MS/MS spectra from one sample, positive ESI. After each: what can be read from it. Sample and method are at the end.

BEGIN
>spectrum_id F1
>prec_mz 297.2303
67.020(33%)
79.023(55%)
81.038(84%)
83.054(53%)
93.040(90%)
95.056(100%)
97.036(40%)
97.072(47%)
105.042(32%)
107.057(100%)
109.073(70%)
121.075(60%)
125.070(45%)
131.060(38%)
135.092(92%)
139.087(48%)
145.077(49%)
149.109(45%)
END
Low-mass fragments fit 139.087 C7H11N2O+, 135.092 C8H11N2+. Eluted at 5.3 min.

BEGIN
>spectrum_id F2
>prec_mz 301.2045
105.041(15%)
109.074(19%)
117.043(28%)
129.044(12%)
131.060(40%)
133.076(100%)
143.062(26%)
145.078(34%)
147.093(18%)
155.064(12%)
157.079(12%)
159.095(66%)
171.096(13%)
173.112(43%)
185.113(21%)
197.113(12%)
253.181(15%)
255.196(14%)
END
Low-mass fragments fit 133.076 C8H9N2+. Eluted at 5.4 min.

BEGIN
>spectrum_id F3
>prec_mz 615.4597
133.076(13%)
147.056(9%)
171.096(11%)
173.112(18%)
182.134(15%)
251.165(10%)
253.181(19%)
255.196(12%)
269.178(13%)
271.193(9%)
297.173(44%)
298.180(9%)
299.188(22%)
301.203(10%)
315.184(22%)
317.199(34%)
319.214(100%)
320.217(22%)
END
Low-mass fragments fit 133.076 C8H9N2+. Eluted at 5.4 min.

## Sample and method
Organism: Agaricus californicus
MS platform: impact HD
Sample: extract: methanol; material: mushroom fruiting body tissue; setting: wild collected, mushroom festival, rural
Title: Mount Pisgah Mushrooms 2019 Samples
Tags: Mushrooms, Mount Pisgah
